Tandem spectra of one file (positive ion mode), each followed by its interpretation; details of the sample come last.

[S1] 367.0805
strong (>30%): 238.038 [C7H12NO6S+ (loss of C5H7NO3)] 221.012 [C7H9O6S+ (loss of C5H10N2O3)] 148.990 [C4H5O4S+] 84.045 [C4H6NO+] 202.017 [C7H8NO4S+ (loss of C5H11NO5)] 120.995 [C3H5O3S+] 192.032 [C6H10NO4S+ (loss of C6H9NO5)]
medium (5-30%): 184.006 [C7H6NO3S+ (loss of C5H13NO6)] 73.029 [C3H5O2+] 130.050 [C5H8NO3+] 174.022 [C6H8NO3S+ (loss of C6H11NO6)] 102.985 [C3H3O2S+] 156.011 [C6H6NO2S+] 203.001 [C7H7O5S+ (loss of C5H12N2O4)] 367.080 [C12H19N2O9S+ (precursor)] 220.028 [C7H10NO5S+ (loss of C5H9NO4)] 350.056 132.011 [C4H6NO2S+] 304.048 [C11H14NO7S+ (loss of CH5NO2)] 239.042 175.006 [C6H7O4S+ (loss of C6H12N2O5)]
weak (<5%): 105.000 [C3H5O2S+] 55.018 286.039 114.001 222.015 220.063 132.996 85.048 203.019 86.096
Interpretation: [M+H]+ of C12H18N2O9S; best candidate, uncertain: NC(CCC(=O)NC(CSC(CC(=O)O)C(=O)O)C(=O)O)C(=O)O. Class: Carboxylic acids and derivatives. Confidence 0.66. Retention 23 s.
Candidates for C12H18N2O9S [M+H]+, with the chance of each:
  0.66 NC(CCC(=O)NC(CSC(CC(=O)O)C(=O)O)C(=O)O)C(=O)O
  0.34 other

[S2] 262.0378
strong (>30%): 136.076 [C8H10NO+ tyrosine immonium] 216.033 [C8H10NO4S+ (loss of CH2O2)]
medium (5-30%): 123.044 [C7H7O2+ (loss of C2H5NO4S)] 165.055 [C9H9O3+ (loss of H3NO3S)] 119.049 [C8H7O+ (loss of CH5NO5S)] 262.038 [C9H12NO6S+ (precursor)] 85.029 [C4H5O2+ (loss of C5H7NO4S)] 91.054 [C7H7+ benzyl/tropylium] 147.044 141.055 [C7H9O3+ (loss of C2H3NO3S)] 197.081 182.081 [C9H12NO3+ (loss of SO3)]
weak (<5%): 169.049 [C8H9O4+ (loss of CH3NO2S)] 199.007 [C8H7O4S+ (loss of CH5NO2)] 95.049 [C6H7O+ (loss of C3H5NO5S)] 81.034 243.086 137.079 86.097 217.036 225.076 151.039
Interpretation: [M+H]+ of C9H11NO6S, probably tyrosine O-sulfate, NC(Cc1ccc(OS(=O)(=O)O)cc1)C(=O)O. Class: Carboxylic acids and derivatives. Confidence 0.76. Retention 24 s.
Candidates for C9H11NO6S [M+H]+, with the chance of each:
  0.76 tyrosine O-sulfate, NC(Cc1ccc(OS(=O)(=O)O)cc1)C(=O)O
  0.24 other

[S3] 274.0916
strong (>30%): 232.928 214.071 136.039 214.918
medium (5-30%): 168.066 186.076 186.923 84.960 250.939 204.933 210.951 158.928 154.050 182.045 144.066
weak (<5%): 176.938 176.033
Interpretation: The ion is C11H16NO7+. Much of the strong signal is not assigned to this ion. Retention 116 s.

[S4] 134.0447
strong (>30%): 74.024 [C2H4NO2+ (loss of C2H4O2)] 88.039 [C3H6NO2+ (loss of CH2O2)]
medium (5-30%): 87.100 56.965 73.029 [C3H5O2+ (loss of CH3NO2)] 74.931 89.060 116.071
weak (<5%): 116.034 [C4H6NO3+ (loss of H2O)] 57.034 [C3H5O+ (loss of CH3NO3)] 86.097 92.949 115.964 72.081 69.034 91.023 109.028 97.028 92.900 84.960 107.049 74.938 88.076 105.070 134.045 [C4H8NO4+ (precursor)] 106.065 87.044
Interpretation: [M+H]+ of C4H7NO4, probably Aspartic acid, NC(CC(=O)O)C(=O)O. Class: Carboxylic acids and derivatives. Confidence 0.73. Retention 77 s.
Candidates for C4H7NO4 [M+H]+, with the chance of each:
  0.73 Aspartic acid, NC(CC(=O)O)C(=O)O
  0.27 other

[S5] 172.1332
strong (>30%): 69.070 [C5H9+ (loss of C4H9NO2)] 104.071 [C4H10NO2+ (loss of C5H8)] 87.044 [C4H7O2+ (loss of C5H11N)]
medium (5-30%): 86.060 [C4H8NO+ (loss of C5H10O)] 129.031 149.941 137.045 131.930 120.025 89.071 172.133 [C9H18NO2+ (precursor)] 150.014 128.039 72.045 [C3H6NO+ (loss of C6H12O)] 151.042 111.055 90.903 84.960
weak (<5%): 122.019 130.966 128.951 69.034 148.977 70.073 98.013 138.044 132.004 154.122
Interpretation: Ion C9H18NO2+, likely [M+H]+ of C9H17NO2; structure open. Confidence 0.85. Retention 32 s.

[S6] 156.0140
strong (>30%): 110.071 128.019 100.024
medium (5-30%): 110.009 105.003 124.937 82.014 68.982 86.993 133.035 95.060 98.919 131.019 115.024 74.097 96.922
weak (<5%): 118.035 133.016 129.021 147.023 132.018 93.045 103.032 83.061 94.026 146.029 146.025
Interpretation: Probably not a sample metabolite as such: magnesium adduct ion, MgC4H6NO4+. Confidence 0.60. Retention 14 s.

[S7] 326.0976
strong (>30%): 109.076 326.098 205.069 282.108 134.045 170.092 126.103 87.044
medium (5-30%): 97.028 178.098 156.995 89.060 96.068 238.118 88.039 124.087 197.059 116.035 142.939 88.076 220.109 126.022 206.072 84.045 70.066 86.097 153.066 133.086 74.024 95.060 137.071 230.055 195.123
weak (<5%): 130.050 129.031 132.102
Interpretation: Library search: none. Formula candidates: C13H16N3O7+, score 0.74. The first would be C13H15N3O7 as [M+H]+. Assuming C13H16N3O7+: assigned ions: 282.108 C12H16N3O5+, 238.118 C11H16N3O3+, 230.055 C11H8N3O3+, 220.109 C11H14N3O2+, 178.098 C9H12N3O+, 170.092 C7H12N3O2+, 153.066 C7H9N2O2+, 137.071 C7H9N2O+, 134.045 C4H8NO4+, 130.050 C5H8NO3+, 126.103 C6H12N3+, 124.087 C6H10N3+, 116.035 C4H6NO3+, 109.076 C6H9N2+, 97.028 C5H5O2+, 95.060 C5H7N2+, 89.060 C4H9O2+, 88.076 C4H10NO+, 88.039 C3H6NO2+, 87.044 C4H7O2+, 86.097 C5H12N+, 84.045 C4H6NO+, 74.024 C2H4NO2+, 70.066 C4H8N+. Precursor loses CO2 to 282.108. Retention 22 s.

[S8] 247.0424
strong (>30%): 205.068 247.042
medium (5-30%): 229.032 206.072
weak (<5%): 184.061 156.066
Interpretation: The ion is C7H12NaO8+. A better scan would help confirm this. Much of the strong signal is not assigned to this ion. Retention 19 s.

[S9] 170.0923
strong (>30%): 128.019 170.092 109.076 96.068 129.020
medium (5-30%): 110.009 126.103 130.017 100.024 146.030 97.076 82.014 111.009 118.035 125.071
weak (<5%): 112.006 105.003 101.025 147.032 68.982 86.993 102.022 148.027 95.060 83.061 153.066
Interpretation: The ion is C7H12N3O2+. Retention 14 s.

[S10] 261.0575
strong (>30%): 261.058 [C8H14NaO8+ (precursor)] 229.032 [C7H10NaO7+ (loss of CH4O)]
medium (5-30%): 145.035 117.040 189.024 171.014 [C3H7O8+ (loss of C5H7Na)] 243.048 [C8H12NaO7+ (loss of H2O)] 119.019 199.009
weak (<5%): 169.011 [C5H6NaO5+ (loss of C3H8O3)] 136.076 135.050 217.020 173.029 [C3H9O8+ (loss of C5H5Na)] 201.037 [C6H10NaO6+ (loss of C2H4O2)] 127.024 [C2H7O6+ (loss of C6H7NaO2)] 216.033 99.029 86.993 105.003 123.044 [C7H7O2+ (loss of CH7NaO6)] 146.036 163.045 171.027 101.008 103.024 147.015 155.019 68.983
Interpretation: Ion C8H14NaO8+, likely [M+Na]+ of C8H14O8; structure open. Confidence 0.79. Retention 20 s.

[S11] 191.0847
strong (>30%): 114.055 [C5H8NO2+ (loss of C2H7NS)] 120.048 [C4H10NOS+ (loss of C3H5NO)] 103.021 [C4H7OS+ (loss of C3H8N2O)] 167.977 139.982
medium (5-30%): 128.020 149.074 [C5H13N2OS+ (loss of C2H2O)] 72.045 [C3H6NO+ (loss of C4H9NOS)] 191.085 [C7H15N2O2S+ (precursor)] 102.037 [C4H8NS+ (loss of C3H7NO2)] 116.966 78.038 [C2H8NS+ (loss of C5H7NO2)] 132.048 [C5H10NOS+ (loss of C2H5NO)] 131.064 [C5H11N2S+ (loss of C2H4O2)] 174.059 [C7H12NO2S+ (loss of NH3)] 84.959
weak (<5%): 149.940 97.028 [C5H5O2+ (loss of C2H10N2S)] 87.044 86.094 149.922 50.989
Interpretation: Ion C7H15N2O2S+, likely [M+H]+ of C7H14N2O2S; structure open. Confidence 0.81. Retention 109 s.
Candidates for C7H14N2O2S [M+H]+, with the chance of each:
  0.18 S-[2-(3-aminopropanoylamino)ethyl] ethanethioate, CC(=O)SCCNC(=O)CCN
  0.03 CC(=O)NCCC(=O)SCCN (in silico)
  0.79 other

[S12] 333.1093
strong (>30%): 333.110 [C11H22N2NaO6S+ (precursor)] 139.084 [C5H12N2NaO+ (loss of C6H10O5S)]
medium (5-30%): 203.046 [C5H12N2NaO3S+ (loss of C6H10O3)] 196.095 [C8H15NNaO3+ (loss of C3H7NO3S)] 267.132 [C11H20N2NaO4+ (loss of H2O2S)]
weak (<5%): 186.022 221.045 96.055 315.094 84.044 130.050 140.088 224.090 242.101
Interpretation: Ion C11H22N2NaO6S+, likely [M+Na]+ of C11H22N2O6S; structure open. Class: Carboxylic acids and derivatives. Confidence 0.86. Retention 25 s.
Candidates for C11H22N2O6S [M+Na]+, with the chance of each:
  0.22 CC(C)(CO)C(O)C(=O)NCCC(=O)NCCS(=O)O (in silico)
  0.78 other

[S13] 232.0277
strong (>30%): 85.029 [C4H5O2+ (loss of C4H5NO3S)] 186.022 [C7H8NO3S+ (loss of CH2O2)]
medium (5-30%): 140.017 [C6H6NOS+ (loss of C2H4O4)] 158.027 [C6H8NO2S+ (loss of C2H2O3)] 112.022 [C5H6NS+ (loss of C3H4O5)] 173.081 60.081 186.112 102.055 [C4H8NO2+ (loss of C4H2O3S)]
weak (<5%): 140.035 [C6H6NO3+ (loss of C2H4O2S)] 172.097
Interpretation: Ion C8H10NO5S+, likely [M+H]+ of C8H9NO5S; structure open. Confidence 0.71. Retention 28 s.

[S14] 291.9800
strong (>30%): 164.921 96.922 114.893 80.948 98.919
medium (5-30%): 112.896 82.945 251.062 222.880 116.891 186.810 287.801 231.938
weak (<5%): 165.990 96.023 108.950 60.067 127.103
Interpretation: Likely inorganic or metal-containing ion. Confidence 0.65. Retention 15 s.

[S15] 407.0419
strong (>30%): 215.016 [C6H8NaO7+ (loss of C6H8O7)]
medium (5-30%): 145.035 195.050 [C6H11O7+] 239.040 [C7H11O9+ (loss of C5H5NaO5)] 213.061 [C6H13O8+ (loss of C6H3NaO6)] 185.066 [C5H13O7+] 117.040 119.019 127.024 [C2H7O6+]
weak (<5%): 189.024 [C3H9O9+] 229.056 [C6H13O9+ (loss of C6H3NaO5)] 257.051 211.046 157.071 171.050 187.045 216.021 283.028
Interpretation: [2M+Na]+ of C6H8O7, probably Citric acid, O=C(O)CC(O)(CC(=O)O)C(=O)O. Class: Carboxylic acids and derivatives. This ion alone may not settle the call. Confidence 0.85. Retention 22 s.

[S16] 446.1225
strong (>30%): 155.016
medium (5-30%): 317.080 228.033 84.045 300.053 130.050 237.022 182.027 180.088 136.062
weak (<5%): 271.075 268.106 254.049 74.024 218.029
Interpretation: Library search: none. Formula candidates: C17H24N3O9S+, score 0.52. The first would be C17H23N3O9S as [M+H]+. Assuming C17H24N3O9S+: fragment formulas: 317.080 C12H17N2O6S+, 300.053 C12H14NO6S+, 237.022 C11H9O4S+, 228.033 C9H10NO4S+, 182.027 C8H8NO2S+, 180.088 C6H14NO5+, 155.016 C7H7O2S+, 130.050 C5H8NO3+, 84.045 C4H6NO+. Precursor loses C5H7NO3 to 317.080. Retention 23 s.

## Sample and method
Source given for the study: environmental samples
Instrument: Q Exactive
Preparation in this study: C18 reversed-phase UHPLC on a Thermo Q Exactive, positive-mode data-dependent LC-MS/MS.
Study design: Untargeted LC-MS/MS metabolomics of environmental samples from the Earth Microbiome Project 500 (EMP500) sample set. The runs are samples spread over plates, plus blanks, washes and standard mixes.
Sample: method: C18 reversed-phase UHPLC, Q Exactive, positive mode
Study: EMP 500 Metabolomics
